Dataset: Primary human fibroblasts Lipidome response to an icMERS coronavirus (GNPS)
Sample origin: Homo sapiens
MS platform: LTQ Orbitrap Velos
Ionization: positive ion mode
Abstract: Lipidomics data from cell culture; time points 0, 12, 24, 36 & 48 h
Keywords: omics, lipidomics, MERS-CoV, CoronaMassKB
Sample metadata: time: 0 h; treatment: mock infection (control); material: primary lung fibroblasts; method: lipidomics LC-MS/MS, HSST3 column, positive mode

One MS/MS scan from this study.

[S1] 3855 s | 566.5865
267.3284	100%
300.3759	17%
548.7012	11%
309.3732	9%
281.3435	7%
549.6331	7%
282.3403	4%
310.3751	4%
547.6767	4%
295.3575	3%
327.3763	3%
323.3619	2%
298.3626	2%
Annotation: The ion is C37H76NO2+. A better scan would help confirm this. Much of the strong signal is not assigned to this ion.
